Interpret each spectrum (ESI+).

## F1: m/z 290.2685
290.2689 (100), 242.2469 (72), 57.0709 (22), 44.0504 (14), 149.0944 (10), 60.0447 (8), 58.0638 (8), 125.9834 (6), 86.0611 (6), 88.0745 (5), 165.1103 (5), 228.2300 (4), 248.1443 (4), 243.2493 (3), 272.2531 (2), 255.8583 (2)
[M+H]+ of C16H35NO3; a weak lead is N,N-bis(2-hydroxyethyl)dodecan-1-amine oxide, CCCCCCCCCCCC[N+]([O-])(CCO)CCO or something close to it. Likely class: Organonitrogen compounds. This scan alone may not settle the call. Retention 52.1 min.
Ranked candidates for C16H35NO3 [M+H]+: N,N-bis(2-hydroxyethyl)dodecan-1-amine oxide, CCCCCCCCCCCC[N+]([O-])(CCO)CCO 61% | none of these 39%
Peaks: 44.0504 = C2H6N+ | 60.0447 = C2H6NO+ | 242.2469 = C15H32NO+ | 290.2689 = C16H36NO3+ precursor

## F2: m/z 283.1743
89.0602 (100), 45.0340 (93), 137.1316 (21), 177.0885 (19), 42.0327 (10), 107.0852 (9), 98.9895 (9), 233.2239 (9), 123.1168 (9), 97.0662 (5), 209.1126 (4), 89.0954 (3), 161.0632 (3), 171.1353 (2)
[M+H]+ of C12H26O7; best candidate, uncertain: Hexaethylene glycol, OCCOCCOCCOCCOCCOCCO. Likely class: Organooxygen compounds. Retention 52.2 min.
Ranked candidates for C12H26O7 [M+H]+: Hexaethylene glycol, OCCOCCOCCOCCOCCOCCO 66% | none of these 34%
Peaks: 45.0340 = C2H5O+ | 89.0602 = C4H9O2+ | 107.0852 = C8H11+ | 123.1168 = C9H15+ | 137.1316 = C10H17+

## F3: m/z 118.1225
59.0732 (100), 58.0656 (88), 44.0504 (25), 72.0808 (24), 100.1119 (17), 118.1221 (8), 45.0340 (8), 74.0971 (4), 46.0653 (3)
[M+H]+ of C6H15NO, probably N,N-Diethylethanolamine, CCN(CC)CCO. Likely class: Organonitrogen compounds. Retention 51.6 min.
Ranked candidates for C6H15NO [M+H]+: N,N-Diethylethanolamine, CCN(CC)CCO 80% | none of these 20%
Peaks: 44.0504 = C2H6N+ | 45.0340 = C2H5O+ | 58.0656 = C3H8N+ | 72.0808 = C4H10N+ | 74.0971 = C4H12N+ | 100.1119 = C6H14N+ | 118.1221 = C6H16NO+ precursor

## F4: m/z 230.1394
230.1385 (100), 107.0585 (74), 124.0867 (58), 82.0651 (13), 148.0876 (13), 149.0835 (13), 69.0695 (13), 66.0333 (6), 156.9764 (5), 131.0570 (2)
Composition C12H16N5+; not identified further. Likely class: Diazines. Retention 51.7 min.
Peaks: 66.0333 = C4H4N+ | 69.0695 = C5H9+ | 82.0651 = C5H8N+ | 124.0867 = C6H10N3+ | 148.0876 = C8H10N3+ | 230.1385 = C12H16N5+ precursor

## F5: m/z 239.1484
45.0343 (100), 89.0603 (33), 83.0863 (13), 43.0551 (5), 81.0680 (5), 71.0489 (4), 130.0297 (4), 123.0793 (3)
[M+H]+ of C10H22O6; best candidate, uncertain: pentaethylene glycol, OCCOCCOCCOCCOCCO. Likely class: Organooxygen compounds. Retention 52.1 min.
Ranked candidates for C10H22O6 [M+H]+: pentaethylene glycol, OCCOCCOCCOCCOCCO 60% | none of these 40%
Peaks: 43.0551 = C3H7+ | 45.0343 = C2H5O+ | 71.0489 = C4H7O+ | 83.0863 = C6H11+ | 89.0603 = C4H9O2+

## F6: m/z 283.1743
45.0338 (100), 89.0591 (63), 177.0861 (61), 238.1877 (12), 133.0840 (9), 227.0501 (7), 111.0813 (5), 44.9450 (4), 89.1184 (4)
[M+H]+ of C12H26O7; best candidate, uncertain: Hexaethylene glycol, OCCOCCOCCOCCOCCOCCO. This spectrum alone may not be enough to confirm it. Retention 51.7 min.
Ranked candidates for C12H26O7 [M+H]+: Hexaethylene glycol, OCCOCCOCCOCCOCCOCCO 64% | none of these 36%
Peaks: 45.0338 = C2H5O+ | 89.0591 = C4H9O2+ | 111.0813 = C7H11O+

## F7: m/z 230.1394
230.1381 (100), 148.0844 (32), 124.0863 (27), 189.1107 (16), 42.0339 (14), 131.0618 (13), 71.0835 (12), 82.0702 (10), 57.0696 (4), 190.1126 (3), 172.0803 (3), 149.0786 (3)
Composition C12H16N5+; not identified further. This scan alone may not settle the call. Retention 52.2 min.

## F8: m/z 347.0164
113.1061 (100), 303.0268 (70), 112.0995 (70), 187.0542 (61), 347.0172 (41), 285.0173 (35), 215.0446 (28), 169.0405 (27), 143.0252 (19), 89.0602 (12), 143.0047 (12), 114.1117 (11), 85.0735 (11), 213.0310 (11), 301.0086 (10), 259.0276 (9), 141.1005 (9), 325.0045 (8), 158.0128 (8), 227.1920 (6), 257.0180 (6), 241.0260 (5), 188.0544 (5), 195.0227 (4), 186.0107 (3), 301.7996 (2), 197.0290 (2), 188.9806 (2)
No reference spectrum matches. No formula scored well. Neutral losses: CO2 to 303.0268. Small ions: 89.0602 C4H9O2+. Retention 52.0 min.

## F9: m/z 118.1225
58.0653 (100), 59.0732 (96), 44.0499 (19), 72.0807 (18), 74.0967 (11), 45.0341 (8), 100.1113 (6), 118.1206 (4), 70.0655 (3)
[M+H]+ of C6H15NO, probably N,N-Diethylethanolamine, CCN(CC)CCO. Likely class: Organonitrogen compounds. Retention 52.2 min.
Ranked candidates for C6H15NO [M+H]+: N,N-Diethylethanolamine, CCN(CC)CCO 80% | none of these 20%
Peaks: 44.0499 = C2H6N+ | 45.0341 = C2H5O+ | 58.0653 = C3H8N+ | 72.0807 = C4H10N+ | 74.0967 = C4H12N+ | 100.1113 = C6H14N+

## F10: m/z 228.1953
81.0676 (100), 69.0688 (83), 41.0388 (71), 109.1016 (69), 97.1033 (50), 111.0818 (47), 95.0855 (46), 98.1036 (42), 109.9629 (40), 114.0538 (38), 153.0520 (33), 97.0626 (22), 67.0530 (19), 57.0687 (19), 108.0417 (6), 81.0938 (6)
Composition C13H26NO2+; not identified further. Retention 52.5 min.

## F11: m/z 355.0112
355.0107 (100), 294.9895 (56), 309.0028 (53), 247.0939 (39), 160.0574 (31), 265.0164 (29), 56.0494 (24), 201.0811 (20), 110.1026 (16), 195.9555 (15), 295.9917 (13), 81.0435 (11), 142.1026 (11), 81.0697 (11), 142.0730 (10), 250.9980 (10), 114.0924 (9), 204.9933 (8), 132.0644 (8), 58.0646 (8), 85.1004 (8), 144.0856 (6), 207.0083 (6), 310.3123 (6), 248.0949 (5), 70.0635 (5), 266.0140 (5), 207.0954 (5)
Tentative composition C15H10ClF2N2O2S+. Retention 52.0 min.

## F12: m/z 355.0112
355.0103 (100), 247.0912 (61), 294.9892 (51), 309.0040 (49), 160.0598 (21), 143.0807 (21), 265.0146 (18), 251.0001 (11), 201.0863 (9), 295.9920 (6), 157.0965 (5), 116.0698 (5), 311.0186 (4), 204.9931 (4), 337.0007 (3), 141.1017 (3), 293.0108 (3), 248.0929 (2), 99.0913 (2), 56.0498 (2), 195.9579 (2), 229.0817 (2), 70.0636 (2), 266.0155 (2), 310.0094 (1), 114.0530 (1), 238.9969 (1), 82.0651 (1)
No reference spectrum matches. No formula scored well. Neutral losses: C2H4O2 to 294.9892. Small ions: 143.0807 C6H11N2O2+, 116.0698 C5H10NO2+. Retention 52.5 min.

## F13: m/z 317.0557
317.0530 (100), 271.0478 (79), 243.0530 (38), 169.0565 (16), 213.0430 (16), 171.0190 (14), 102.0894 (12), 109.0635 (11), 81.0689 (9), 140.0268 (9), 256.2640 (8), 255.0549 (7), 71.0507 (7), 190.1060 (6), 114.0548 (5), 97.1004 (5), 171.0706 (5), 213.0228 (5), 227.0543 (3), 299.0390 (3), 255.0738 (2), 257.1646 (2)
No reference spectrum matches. Candidate ion formulas, none certain: C10H13N4O6S+ 0.09. Small ions: 114.0548 C5H8NO2+, 97.1004 C7H13+. Retention 52.6 min.

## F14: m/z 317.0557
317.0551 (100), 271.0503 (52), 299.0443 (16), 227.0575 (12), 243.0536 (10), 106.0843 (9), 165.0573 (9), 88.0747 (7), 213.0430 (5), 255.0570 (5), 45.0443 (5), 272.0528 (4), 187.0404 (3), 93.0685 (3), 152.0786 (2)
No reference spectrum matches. Candidate ion formulas, none certain: C13H14N2NaO4S+ 0.18. Neutral losses: H2O to 299.0443, CH2O2 to 271.0503. Small ions: 88.0747 C4H10NO+. Retention 52.0 min.

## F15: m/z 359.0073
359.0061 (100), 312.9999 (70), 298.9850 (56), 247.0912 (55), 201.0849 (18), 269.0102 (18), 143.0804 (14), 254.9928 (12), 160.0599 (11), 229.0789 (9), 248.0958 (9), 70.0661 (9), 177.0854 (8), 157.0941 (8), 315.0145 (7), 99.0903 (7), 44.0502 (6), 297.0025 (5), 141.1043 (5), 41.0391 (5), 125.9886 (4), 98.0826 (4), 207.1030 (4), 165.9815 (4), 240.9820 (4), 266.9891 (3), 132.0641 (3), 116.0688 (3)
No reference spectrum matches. Candidate ion formulas, none certain: C13H16BrN2O3S+ 0.10. Neutral losses: C2H4O2 to 298.9850. Small ions: 70.0661 C4H8N+, 44.0502 C2H6N+, 41.0391 C3H5+. Retention 52.6 min.

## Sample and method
Organism or sample type: Homo sapiens
Instrument: 6545 Q-TOF LC/MS
Dose: 8 uL injection
Study: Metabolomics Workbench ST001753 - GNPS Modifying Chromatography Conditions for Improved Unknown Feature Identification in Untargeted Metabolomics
